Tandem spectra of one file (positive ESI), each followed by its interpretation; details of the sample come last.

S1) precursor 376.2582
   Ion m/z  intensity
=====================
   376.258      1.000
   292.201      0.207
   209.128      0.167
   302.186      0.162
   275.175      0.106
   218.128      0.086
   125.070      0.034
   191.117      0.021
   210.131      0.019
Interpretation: Tentatively CC(C)(C)C(=O)Nc1cc(NC(=O)C(C)(C)C)cc(NC(=O)C(C)(C)C)c1 (C21H33N3O3, [M+H]+). Likely class: Benzene and substituted derivatives. RT 10.4 min.
Possible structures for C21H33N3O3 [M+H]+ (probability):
CC(C)(C)C(=O)Nc1cc(NC(=O)C(C)(C)C)cc(NC(=O)C(C)(C)C)c1, p=0.69
something else, p=0.31
Peak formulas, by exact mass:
376.258: precursor
302.186: C17H24N3O2+ (loss of C4H10O)
292.201: C16H26N3O2+ (loss of C5H8O)
275.175: C16H23N2O2+
218.128: C12H16N3O+
209.128: C11H17N2O2+
191.117: C11H15N2O+
125.070: C6H9N2O+

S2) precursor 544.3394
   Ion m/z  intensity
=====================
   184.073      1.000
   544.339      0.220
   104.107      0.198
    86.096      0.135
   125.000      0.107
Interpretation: Tentatively the lipid LPC 20:4 (C28H50NO7P, [M+H]+). RT 12.4 min.
Peak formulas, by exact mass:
544.339: precursor
125.000: C2H6O4P+
104.107: C5H14NO+
86.096: C5H12N+

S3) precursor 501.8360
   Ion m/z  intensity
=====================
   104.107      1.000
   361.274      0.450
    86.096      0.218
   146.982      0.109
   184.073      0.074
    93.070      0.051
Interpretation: By mass alone: 104.107 C5H14NO+, 93.070 C7H9+, 86.096 C5H12N+. RT 13.1 min.

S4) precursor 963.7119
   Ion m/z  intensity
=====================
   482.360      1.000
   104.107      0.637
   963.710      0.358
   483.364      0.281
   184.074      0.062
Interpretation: Tentative composition C48H105N2O12P2+. Likely class: Glycerophospholipids. RT 13.1 min.
Peak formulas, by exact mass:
963.710: precursor
104.107: C5H14NO+

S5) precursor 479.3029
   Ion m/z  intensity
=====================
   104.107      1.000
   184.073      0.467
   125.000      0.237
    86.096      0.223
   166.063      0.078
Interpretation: By mass alone: 104.107 C5H14NO+, 86.096 C5H12N+. RT 13.1 min.

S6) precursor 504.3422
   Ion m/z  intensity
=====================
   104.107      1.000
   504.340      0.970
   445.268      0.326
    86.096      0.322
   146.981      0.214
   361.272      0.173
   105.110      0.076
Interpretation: Tentatively the lipid LPC O-16:0 (C24H52NO6P, [M+Na]+). RT 13.2 min.
Peak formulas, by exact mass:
504.340: precursor
445.268: C21H43NaO6P+ (loss of C3H9N)
146.981: C2H5NaO4P+
104.107: C5H14NO+
86.096: C5H12N+

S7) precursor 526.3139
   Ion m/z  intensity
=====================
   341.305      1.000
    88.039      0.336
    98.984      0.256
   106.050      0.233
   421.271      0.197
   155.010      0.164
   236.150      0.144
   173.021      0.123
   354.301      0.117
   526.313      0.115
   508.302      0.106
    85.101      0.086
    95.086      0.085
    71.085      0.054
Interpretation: Tentatively the lipid LPS 18:0 (C24H48NO9P, [M+H]+). RT 13.5 min.
Peak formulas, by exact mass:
526.313: precursor
508.302: C24H47NO8P+ (loss of H2O)
421.271: C21H42O6P+
354.301: C21H40NO3+
341.305: C21H41O3+
236.150: C10H22NO5+
173.021: C3H10O6P+
155.010: C3H8O5P+
106.050: C3H8NO3+
98.984: H4O4P+
95.086: C7H11+
88.039: C3H6NO2+
85.101: C6H13+
71.085: C5H11+

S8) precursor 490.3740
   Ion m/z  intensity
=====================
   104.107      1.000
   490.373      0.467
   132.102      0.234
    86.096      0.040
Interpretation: Likely LDGCC 16:0, CCCCCCCCCCCCCCCC(=O)OCC(O)COC(OCC[N+](C)(C)C)C(=O)[O-] or a close isomer (C26H51NO7, [M+H]+). RT 13.7 min.
Possible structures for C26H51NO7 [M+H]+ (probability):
LDGCC 16:0, CCCCCCCCCCCCCCCC(=O)OCC(O)COC(OCC[N+](C)(C)C)C(=O)[O-], p=0.84
something else, p=0.16
Peak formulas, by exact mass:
490.373: precursor
132.102: C6H14NO2+
104.107: C5H14NO+
86.096: C5H12N+

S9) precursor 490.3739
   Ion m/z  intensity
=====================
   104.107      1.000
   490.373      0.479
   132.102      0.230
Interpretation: Likely LDGCC 16:0, CCCCCCCCCCCCCCCC(=O)OCC(O)COC(OCC[N+](C)(C)C)C(=O)[O-] or a close isomer (C26H51NO7, [M+H]+). RT 14.1 min.
Possible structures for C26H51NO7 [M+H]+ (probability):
LDGCC 16:0, CCCCCCCCCCCCCCCC(=O)OCC(O)COC(OCC[N+](C)(C)C)C(=O)[O-], p=0.84
something else, p=0.16
Peak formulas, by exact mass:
490.373: precursor
132.102: C6H14NO2+
104.107: C5H14NO+

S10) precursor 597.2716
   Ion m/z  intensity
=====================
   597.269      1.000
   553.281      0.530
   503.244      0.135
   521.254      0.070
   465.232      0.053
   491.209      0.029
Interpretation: Precursor loses CO2 to 553.281. Ranked ion formulas (unconfirmed): C24H46NaO15+ 0.09. RT 15.0 min.

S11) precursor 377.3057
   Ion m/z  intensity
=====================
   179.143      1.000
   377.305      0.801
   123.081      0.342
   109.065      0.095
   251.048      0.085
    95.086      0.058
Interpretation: Likely formula C24H40O3 ([M+H]+, ion C24H41O3+). RT 15.4 min.
Possible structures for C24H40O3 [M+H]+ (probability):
CCCCCc1oc(C=CCCCCCCCCCCC(=O)O)c(C)c1C (in silico), p=0.14
something else, p=0.86
Peak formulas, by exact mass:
377.305: precursor
179.143: C12H19O+
123.081: C8H11O+
109.065: C7H9O+
95.086: C7H11+

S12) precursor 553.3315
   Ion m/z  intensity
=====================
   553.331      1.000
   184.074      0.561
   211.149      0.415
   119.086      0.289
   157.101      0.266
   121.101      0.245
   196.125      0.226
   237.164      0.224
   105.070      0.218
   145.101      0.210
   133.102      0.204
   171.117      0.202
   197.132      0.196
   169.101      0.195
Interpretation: By mass alone: 171.117 C13H15+, 169.101 C13H13+, 157.101 C12H13+, 145.101 C11H13+, 133.102 C10H13+, 121.101 C9H13+, 119.086 C9H11+, 105.070 C8H9+. RT 15.4 min.

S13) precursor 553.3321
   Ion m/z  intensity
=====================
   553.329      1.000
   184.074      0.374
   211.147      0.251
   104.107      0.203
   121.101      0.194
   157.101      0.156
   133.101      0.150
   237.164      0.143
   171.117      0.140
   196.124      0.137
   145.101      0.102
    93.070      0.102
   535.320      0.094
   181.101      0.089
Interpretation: Precursor loses H2O to 535.320. By mass alone: 171.117 C13H15+, 157.101 C12H13+, 145.101 C11H13+, 133.101 C10H13+, 121.101 C9H13+, 104.107 C5H14NO+, 93.070 C7H9+. RT 16.0 min.

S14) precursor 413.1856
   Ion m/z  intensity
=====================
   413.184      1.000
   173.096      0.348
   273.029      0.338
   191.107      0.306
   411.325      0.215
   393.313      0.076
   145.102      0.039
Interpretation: By mass alone: 145.102 C11H13+. Ranked ion formulas (unconfirmed): C26H25N2O3+ 0.09. RT 16.2 min.

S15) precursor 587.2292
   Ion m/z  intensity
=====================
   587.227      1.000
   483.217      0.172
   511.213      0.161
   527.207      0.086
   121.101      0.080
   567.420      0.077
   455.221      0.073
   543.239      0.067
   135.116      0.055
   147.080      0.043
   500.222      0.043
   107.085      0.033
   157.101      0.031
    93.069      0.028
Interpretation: Precursor loses CO2 to 543.239, C2H4O2 to 527.207. By mass alone: 157.101 C12H13+, 121.101 C9H13+, 107.085 C8H11+, 93.069 C7H9+. RT 17.0 min.

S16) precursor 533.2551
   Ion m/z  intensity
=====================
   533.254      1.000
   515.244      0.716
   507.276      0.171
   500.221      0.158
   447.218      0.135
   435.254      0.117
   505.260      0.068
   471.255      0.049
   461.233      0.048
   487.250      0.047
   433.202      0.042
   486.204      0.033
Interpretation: Likely formula C33H32N4O3 ([M+H]+, ion C33H33N4O3+). Likely class: Tetrapyrroles and derivatives. A better scan would help confirm this. RT 17.0 min.
Peak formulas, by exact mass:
533.254: precursor
515.244: C33H31N4O2+ (loss of H2O)
505.260: C32H33N4O2+ (loss of CO)
500.221: C32H28N4O2+•
487.250: C32H31N4O+ (loss of CH2O2)
471.255: C32H31N4+ (loss of CH2O3)
461.233: C30H29N4O+ (loss of C3H4O2)
447.218: C29H27N4O+ (loss of C4H6O2)
435.254: C29H31N4+ (loss of C4H2O3)
433.202: C28H25N4O+

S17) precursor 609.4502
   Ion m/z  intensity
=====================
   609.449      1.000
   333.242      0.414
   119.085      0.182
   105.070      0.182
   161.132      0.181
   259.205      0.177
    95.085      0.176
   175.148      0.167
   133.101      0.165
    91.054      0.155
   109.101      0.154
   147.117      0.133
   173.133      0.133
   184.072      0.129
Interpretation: By mass alone: 173.133 C13H17+, 161.132 C12H17+, 147.117 C11H15+, 133.101 C10H13+, 119.085 C9H11+, 109.101 C8H13+, 105.070 C8H9+, 95.085 C7H11+, 91.054 C7H7+. Ranked ion formulas (unconfirmed): C39H61O5+ 0.48. RT 17.3 min.

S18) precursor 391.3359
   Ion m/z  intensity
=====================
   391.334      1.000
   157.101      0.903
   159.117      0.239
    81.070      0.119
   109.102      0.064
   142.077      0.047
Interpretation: Tentative composition C29H43+. This ion alone may not settle the call. RT 17.8 min.
Peak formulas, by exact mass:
391.334: precursor
159.117: C12H15+
157.101: C12H13+
109.102: C8H13+
81.070: C6H9+

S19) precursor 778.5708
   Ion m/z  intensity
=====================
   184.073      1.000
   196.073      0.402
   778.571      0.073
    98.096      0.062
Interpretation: Tentative composition C45H81NO7P+. RT 17.9 min.
Peak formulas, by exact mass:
778.571: precursor
196.073: C6H15NO4P+
98.096: C6H12N+

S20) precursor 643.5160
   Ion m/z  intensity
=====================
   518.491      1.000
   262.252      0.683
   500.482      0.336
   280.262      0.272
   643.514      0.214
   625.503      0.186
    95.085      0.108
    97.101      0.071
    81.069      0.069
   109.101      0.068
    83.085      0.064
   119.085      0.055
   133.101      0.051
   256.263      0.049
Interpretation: [M+H]+ of C36H71N2O5P; a weak lead is CCCCCCCCCC=CCCC=CC(O)C(COP(=O)(O)CCN)NC(=O)CCCCCCCCCCCCCCC or something close to it. RT 18.5 min.
Possible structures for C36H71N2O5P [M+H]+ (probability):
CCCCCCCCCC=CCCC=CC(O)C(COP(=O)(O)CCN)NC(=O)CCCCCCCCCCCCCCC, p=0.58
something else, p=0.42
Peak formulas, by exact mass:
643.514: precursor
625.503: C36H70N2O4P+ (loss of H2O)
518.491: C34H64NO2+
500.482: C34H62NO+
280.262: C18H34NO+
262.252: C18H32N+
256.263: C16H34NO+
133.101: C10H13+
119.085: C9H11+
109.101: C8H13+
97.101: C7H13+
95.085: C7H11+
83.085: C6H11+
81.069: C6H9+

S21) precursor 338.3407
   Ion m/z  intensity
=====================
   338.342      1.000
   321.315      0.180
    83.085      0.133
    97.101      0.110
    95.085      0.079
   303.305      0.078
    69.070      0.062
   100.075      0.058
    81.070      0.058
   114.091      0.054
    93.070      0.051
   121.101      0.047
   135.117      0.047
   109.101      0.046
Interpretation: Likely formula C22H43NO ([M+H]+, ion C22H44NO+). Likely class: Fatty Acyls. RT 18.8 min.
Peak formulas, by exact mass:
338.342: precursor
321.315: C22H41O+ (loss of NH3)
303.305: C22H39+ (loss of H2O + NH3)
135.117: C10H15+
121.101: C9H13+
114.091: C6H12NO+
109.101: C8H13+
100.075: C5H10NO+
97.101: C7H13+
95.085: C7H11+
93.070: C7H9+
83.085: C6H11+
81.070: C6H9+
69.070: C5H9+

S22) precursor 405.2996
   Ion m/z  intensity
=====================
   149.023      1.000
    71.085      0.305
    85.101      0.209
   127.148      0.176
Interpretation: [M+H]+ of C25H40O4; a weak lead is 2-O-(6-methylheptyl) 1-O-nonyl benzene-1,2-dicarboxylate, CCCCCCCCCOC(=O)c1ccccc1C(=O)OCCCCCC(C)C or something close to it. Likely class: Benzene and substituted derivatives. RT 18.9 min.
Peak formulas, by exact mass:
149.023: C8H5O3+
127.148: C9H19+
85.101: C6H13+
71.085: C5H11+

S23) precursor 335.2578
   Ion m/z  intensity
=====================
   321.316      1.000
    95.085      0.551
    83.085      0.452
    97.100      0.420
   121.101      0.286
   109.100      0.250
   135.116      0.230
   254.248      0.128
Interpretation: By mass alone: 135.116 C10H15+, 121.101 C9H13+, 97.100 C7H13+, 95.085 C7H11+, 83.085 C6H11+. RT 19.0 min.

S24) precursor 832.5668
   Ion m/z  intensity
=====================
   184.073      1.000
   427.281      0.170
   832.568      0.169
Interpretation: Likely formula C44H82NO11P ([M+H]+, ion C44H83NO11P+). RT 19.0 min.
Possible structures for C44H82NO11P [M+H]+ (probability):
p-isopgf2-pc, CCCCCCCCCCCCCCCC(=O)OCC(COP(=O)([O-])OCC[N+](C)(C)C)OC(=O)CCCC=CCC1C(O)CC(O)C1C=CC(O)CCCCC, p=0.30
CCC=CCC(O)C=CC1OC(O)CC(O)C1CC=CCCCC(=O)OC(COCCCCCCCCCCCCCCCC)COP(=O)([O-])OCC[N+](C)(C)C, p=0.06
CCCCCCCCCCCCCCCCOCC(COP(=O)([O-])OCC[N+](C)(C)C)OC(=O)CCCC=CCC1C2CC(OO2)C1C=CC(CCCCC)OO, p=0.05
CCCCCCCCCCCCCCC=COC(COC(=O)CCCCC(=O)CC1C(O)CC(O)C1C=CC(O)CCCCC)COP(=O)([O-])OCC[N+](C)(C)C, p=0.04
CCCCCCCCCCCCCCC=COCC(COP(=O)([O-])OCC[N+](C)(C)C)OC(=O)CCCCC(=O)CC1C(O)CC(O)C1C=CC(O)CCCCC, p=0.04
something else, p=0.51

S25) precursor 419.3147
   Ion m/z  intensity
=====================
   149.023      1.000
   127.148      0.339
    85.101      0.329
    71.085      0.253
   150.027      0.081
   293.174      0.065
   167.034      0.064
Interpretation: Likely Diisononyl phthalate, CC(C)CCCCCCOC(=O)c1ccccc1C(=O)OCCCCCCC(C)C or a close isomer (C26H42O4, [M+H]+). Likely class: Benzene and substituted derivatives. RT 19.2 min.
Possible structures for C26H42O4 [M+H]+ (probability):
Diisononyl phthalate, CC(C)CCCCCCOC(=O)c1ccccc1C(=O)OCCCCCCC(C)C, p=0.75
Bis(3,5,5-trimethylhexyl) phthalate, CC(CCOC(=O)c1ccccc1C(=O)OCCC(C)CC(C)(C)C)CC(C)(C)C, p=0.08
something else, p=0.17
Peak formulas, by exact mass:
293.174: C17H25O4+
167.034: C8H7O4+
149.023: C8H5O3+
127.148: C9H19+
85.101: C6H13+
71.085: C5H11+

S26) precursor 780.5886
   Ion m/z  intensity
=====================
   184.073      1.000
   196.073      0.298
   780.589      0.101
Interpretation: Tentative composition C45H83NO7P+. Likely class: Glycerophospholipids. RT 19.6 min.
Peak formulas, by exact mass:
780.589: precursor
196.073: C6H15NO4P+

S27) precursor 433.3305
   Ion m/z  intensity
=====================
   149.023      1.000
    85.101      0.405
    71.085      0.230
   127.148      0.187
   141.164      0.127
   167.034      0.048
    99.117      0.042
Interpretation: Likely formula C27H44O4 ([M+H]+, ion C27H45O4+). Likely class: Benzene and substituted derivatives. RT 19.7 min.
Possible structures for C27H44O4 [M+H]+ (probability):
2-O-decyl 1-O-nonyl benzene-1,2-dicarboxylate, CCCCCCCCCCOC(=O)c1ccccc1C(=O)OCCCCCCCCC, p=0.30
CC(C)CCCCCCCOC(=O)c1ccccc1C(=O)OCCCCCCC(C)C, p=0.03
CC(CCCOC(=O)c1ccccc1C(=O)OCCC(C)CC(C)(C)C)CC(C)(C)C (in silico), p=0.03
something else, p=0.64
Peak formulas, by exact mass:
167.034: C8H7O4+
149.023: C8H5O3+
141.164: C10H21+
127.148: C9H19+
99.117: C7H15+
85.101: C6H13+
71.085: C5H11+

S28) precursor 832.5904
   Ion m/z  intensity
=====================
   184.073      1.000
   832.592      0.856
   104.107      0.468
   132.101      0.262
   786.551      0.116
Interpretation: Precursor loses C2H6O to 786.551. By mass alone: 104.107 C5H14NO+. RT 19.8 min.

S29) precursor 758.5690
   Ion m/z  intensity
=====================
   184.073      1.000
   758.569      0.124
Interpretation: Probably PC 34:2, C42H80NO8P, as [M+H]+. RT 19.8 min.

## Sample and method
Organism: Orbicella faveolata
Instrument: impact II
Preparation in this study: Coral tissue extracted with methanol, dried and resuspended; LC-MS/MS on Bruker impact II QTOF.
Health: healthy (SCTLD absent)
Treatment: epoxy
Setting: ECA
Time: Fall
Material: coral tissue extract
Study: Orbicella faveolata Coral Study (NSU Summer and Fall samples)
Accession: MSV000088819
